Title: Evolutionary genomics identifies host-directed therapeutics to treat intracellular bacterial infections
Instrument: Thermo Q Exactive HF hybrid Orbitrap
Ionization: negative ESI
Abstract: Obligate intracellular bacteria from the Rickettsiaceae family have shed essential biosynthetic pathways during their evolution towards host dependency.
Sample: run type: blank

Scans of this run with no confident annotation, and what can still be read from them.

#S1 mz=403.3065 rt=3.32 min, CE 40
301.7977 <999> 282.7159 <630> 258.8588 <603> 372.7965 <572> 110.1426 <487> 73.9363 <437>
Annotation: Ion formula probably C22H43O6-. Some main peaks are unassigned, so the spectrum may be mixed.

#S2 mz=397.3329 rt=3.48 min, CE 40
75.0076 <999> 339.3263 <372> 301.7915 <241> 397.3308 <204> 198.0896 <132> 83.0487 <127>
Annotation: Ion formula probably C24H45O4-.

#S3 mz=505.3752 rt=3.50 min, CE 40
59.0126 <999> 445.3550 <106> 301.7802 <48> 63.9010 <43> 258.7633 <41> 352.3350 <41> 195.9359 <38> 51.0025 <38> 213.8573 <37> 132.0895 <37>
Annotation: Neutral losses: C2H4O2 to 445.3550. Candidate ion formulas, none certain: C28H49N4O4- (46% of fragment height).

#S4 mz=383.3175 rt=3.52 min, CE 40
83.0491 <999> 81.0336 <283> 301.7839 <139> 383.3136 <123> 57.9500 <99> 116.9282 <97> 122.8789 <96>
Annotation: Candidate ion formulas, none certain: C24H39N4- (54% of fragment height).

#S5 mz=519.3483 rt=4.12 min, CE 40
459.3273 <999>(C32H43O2-) 301.7824 <79> 242.9939 <75> 500.0232 <68> 439.3781 <67> 166.9287 <63> 269.3293 <60> 93.1076 <60> 87.0786 <57>
Annotation: Ion formula probably C34H47O4-.

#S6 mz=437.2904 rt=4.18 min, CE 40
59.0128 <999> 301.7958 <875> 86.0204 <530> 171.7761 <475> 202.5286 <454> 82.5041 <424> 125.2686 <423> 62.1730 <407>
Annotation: Ion formula probably C25H41O6-. Some main peaks are unassigned, so the spectrum may be mixed.

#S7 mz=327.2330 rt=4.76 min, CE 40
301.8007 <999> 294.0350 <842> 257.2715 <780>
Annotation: Ion formula probably C22H31O2-. May be an in-source fragment. Some main peaks are unassigned, so the spectrum may be mixed.

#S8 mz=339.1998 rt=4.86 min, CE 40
339.2004 <999>(C19H31O3S- precursor) 183.0115 <438>(C8H7O3S-) 301.8062 <100> 237.8216 <79>
Annotation: Ion formula probably C19H31O3S-. The spectrum may be mixed.
Structure candidates for C19H32O3S [M-H]-, most likely first: 9% 4-tridecan-3-ylbenzenesulfonic acid, CCCCCCCCCCC(CC)c1ccc(S(=O)(=O)O)cc1 | 4% 4-(5-methyldodecan-3-yl)benzenesulfonic acid, CCCCCCCC(C)CC(CC)c1ccc(S(=O)(=O)O)cc1 | 87% something else

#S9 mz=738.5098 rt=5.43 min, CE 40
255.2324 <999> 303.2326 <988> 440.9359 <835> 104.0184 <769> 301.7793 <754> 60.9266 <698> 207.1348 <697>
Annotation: Composition C41H73NO8P-; not identified further. This scan alone may not settle the call. Some main peaks are unassigned, so the spectrum may be mixed.

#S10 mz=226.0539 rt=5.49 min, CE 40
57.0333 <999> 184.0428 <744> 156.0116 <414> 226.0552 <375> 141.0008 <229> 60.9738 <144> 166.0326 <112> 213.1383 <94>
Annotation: Ion formula probably C10H12NO3S-. This scan alone may not settle the call.

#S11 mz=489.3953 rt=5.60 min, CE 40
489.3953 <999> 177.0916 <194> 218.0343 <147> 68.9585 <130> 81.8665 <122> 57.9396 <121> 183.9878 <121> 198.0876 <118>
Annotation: Ion formula probably C31H53O4-.

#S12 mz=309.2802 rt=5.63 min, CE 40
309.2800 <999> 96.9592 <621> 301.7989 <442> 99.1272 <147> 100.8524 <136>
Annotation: Ion formula probably C20H37O2-.

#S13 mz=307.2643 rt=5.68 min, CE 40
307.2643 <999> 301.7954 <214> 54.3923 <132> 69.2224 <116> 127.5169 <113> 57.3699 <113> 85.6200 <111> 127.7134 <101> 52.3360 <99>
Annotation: Ion formula probably C20H35O2-. May be an in-source fragment.

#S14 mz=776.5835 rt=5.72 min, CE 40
253.2168 <999>(C16H29O2-) 301.7873 <470> 702.5420 <263>(C39H77NO7P-) 59.0124 <180> 148.9098 <168>
Annotation: C42H83NO9P-; most likely C40H80NO7P as [M+CH3COO]-. No structure assigned. This scan alone may not settle the call.

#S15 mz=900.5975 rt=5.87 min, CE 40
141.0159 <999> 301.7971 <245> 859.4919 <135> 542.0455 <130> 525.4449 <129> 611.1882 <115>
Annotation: Ion formula probably C48H87NO12P-. This ion alone may not settle the call. Some main peaks are unassigned, so the spectrum may be mixed.

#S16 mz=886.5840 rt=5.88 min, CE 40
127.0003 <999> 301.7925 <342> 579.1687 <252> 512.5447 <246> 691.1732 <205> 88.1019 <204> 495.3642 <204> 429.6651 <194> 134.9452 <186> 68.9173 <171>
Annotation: Ion formula probably C47H85NO12P-. This ion alone may not settle the call. Some main peaks are unassigned, so the spectrum may be mixed.

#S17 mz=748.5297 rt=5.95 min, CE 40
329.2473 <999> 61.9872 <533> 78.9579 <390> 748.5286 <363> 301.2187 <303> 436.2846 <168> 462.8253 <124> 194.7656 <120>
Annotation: Composition C43H75NO7P-; not identified further. This scan alone may not settle the call.

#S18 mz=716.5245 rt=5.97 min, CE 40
281.2485 <999>(C18H33O2-) 255.2327 <478>(C16H31O2-) 716.5204 <220>(C39H75NO8P- precursor) 301.8050 <209> 78.9577 <108> 253.2182 <75>(C16H29O2-) 61.9871 <68> 498.4983 <65> 167.7988 <57> 52.0735 <53>
Annotation: C39H75NO8P-; most likely C39H76NO8P as [M-H]-. No structure assigned. Class: Glycerophospholipids. This scan alone may not settle the call.

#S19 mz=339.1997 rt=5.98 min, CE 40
339.1997 <999>(C19H31O3S- precursor) 183.0115 <362>(C8H7O3S-) 246.1402 <32> 79.9562 <30> 133.9979 <28> 240.7660 <27> 50.9508 <25> 116.0138 <25>
Annotation: Ion formula probably C19H31O3S-.
Structure candidates for C19H32O3S [M-H]-, most likely first: 12% 4-tridecan-3-ylbenzenesulfonic acid, CCCCCCCCCCC(CC)c1ccc(S(=O)(=O)O)cc1 | 5% 4-(5-methyldodecan-3-yl)benzenesulfonic acid, CCCCCCCC(C)CC(CC)c1ccc(S(=O)(=O)O)cc1 | 3% 4-tridecylbenzenesulfonic acid, CCCCCCCCCCCCCc1ccc(S(=O)(=O)O)cc1 | 80% something else

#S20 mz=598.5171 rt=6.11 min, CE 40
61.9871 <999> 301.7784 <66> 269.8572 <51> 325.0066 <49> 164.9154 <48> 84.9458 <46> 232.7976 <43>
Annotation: Reads as inorganic or metal-containing ion.

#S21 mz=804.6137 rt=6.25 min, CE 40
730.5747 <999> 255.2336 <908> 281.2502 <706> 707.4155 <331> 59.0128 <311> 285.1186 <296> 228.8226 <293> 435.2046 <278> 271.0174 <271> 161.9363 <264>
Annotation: Likely the lipid PC O-34:1 (C42H84NO7P, [M+CH3COO]-).

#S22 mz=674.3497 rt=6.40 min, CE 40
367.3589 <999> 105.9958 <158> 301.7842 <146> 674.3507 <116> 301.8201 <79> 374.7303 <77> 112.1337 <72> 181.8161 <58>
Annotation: Candidate ion formulas, none certain: C43H48NO6- (35% of fragment height).

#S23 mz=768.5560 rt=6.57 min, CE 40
305.2488 <999>(C20H33O2-) 283.2647 <430>(C18H35O2-) 61.9871 <376> 83.0242 <324> 83.0372 <278>
Annotation: Ion formula probably C43H79NO8P-.

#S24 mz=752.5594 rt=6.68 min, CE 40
333.2795 <999>(C22H37O2-) 305.2493 <457>(C20H33O2-) 61.9872 <351> 752.5582 <301>(C43H79NO7P- precursor) 301.8097 <204> 744.7184 <170> 552.8199 <136> 78.9579 <134> 80.0919 <124> 77.0936 <123>
Annotation: Ion formula probably C43H79NO7P-.

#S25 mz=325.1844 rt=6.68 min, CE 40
325.1842 <999>(C18H29O3S- precursor) 183.0113 <385>(C8H7O3S-) 184.0190 <33> 197.0273 <26>(C9H9O3S-) 301.8059 <20> 301.7720 <16> 277.2440 <14> 216.0116 <13> 61.9873 <12> 112.9222 <10>
Annotation: C18H29O3S-; most likely C18H30O3S as [M-H]-. No structure assigned. This scan alone may not settle the call.
Structure candidates for C18H30O3S [M-H]-, most likely first: 16% 4-dodecan-3-ylbenzenesulfonic acid, CCCCCCCCCC(CC)c1ccc(S(=O)(=O)O)cc1 | 11% 4-dodecan-6-ylbenzenesulfonic acid, CCCCCCC(CCCCC)c1ccc(S(=O)(=O)O)cc1 | 6% 4-dodecan-2-ylbenzenesulfonic acid, CCCCCCCCCCC(C)c1ccc(S(=O)(=O)O)cc1 | 5% Dodecylbenzenesulfonic acid, CCCCCCCCCCCCc1ccc(S(=O)(=O)O)cc1 | 62% something else

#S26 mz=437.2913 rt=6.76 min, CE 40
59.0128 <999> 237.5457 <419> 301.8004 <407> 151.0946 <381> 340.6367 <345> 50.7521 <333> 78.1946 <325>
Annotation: Ion formula probably C25H41O6-. This scan alone may not settle the call. Some main peaks are unassigned, so the spectrum may be mixed.

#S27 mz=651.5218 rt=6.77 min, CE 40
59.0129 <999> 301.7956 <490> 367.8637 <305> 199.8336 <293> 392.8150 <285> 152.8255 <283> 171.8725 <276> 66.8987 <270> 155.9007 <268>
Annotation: Reads as inorganic or metal-containing ion.

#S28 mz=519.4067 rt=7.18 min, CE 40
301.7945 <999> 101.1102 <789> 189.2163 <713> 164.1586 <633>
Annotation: Ion formula probably C32H55O5-. This ion alone may not settle the call. Some main peaks are unassigned, so the spectrum may be mixed.

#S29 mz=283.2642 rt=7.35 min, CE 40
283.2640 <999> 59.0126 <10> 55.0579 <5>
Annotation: Ion formula probably C18H35O2-. May be an in-source fragment.

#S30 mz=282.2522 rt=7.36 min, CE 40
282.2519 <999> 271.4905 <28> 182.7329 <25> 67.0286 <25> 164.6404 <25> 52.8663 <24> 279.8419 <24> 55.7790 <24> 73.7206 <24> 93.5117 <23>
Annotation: Ion formula probably C18H33O2-. What was isolated is the M+1 isotope of that ion.

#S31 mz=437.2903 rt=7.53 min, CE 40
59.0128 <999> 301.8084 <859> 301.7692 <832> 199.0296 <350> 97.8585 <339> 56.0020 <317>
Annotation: Ion formula probably C25H41O6-. This scan alone may not settle the call. Some main peaks are unassigned, so the spectrum may be mixed.

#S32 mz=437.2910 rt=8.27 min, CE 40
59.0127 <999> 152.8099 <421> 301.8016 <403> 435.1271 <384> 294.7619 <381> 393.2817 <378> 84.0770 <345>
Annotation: Ion formula probably C25H41O6-. This scan alone may not settle the call. Some main peaks are unassigned, so the spectrum may be mixed.

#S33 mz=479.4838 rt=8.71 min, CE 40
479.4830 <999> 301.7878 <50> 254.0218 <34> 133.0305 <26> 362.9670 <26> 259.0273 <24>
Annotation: Ion formula probably C32H63O2-.

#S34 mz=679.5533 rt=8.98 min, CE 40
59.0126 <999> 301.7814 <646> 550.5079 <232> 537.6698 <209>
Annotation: Reads as inorganic or metal-containing ion.
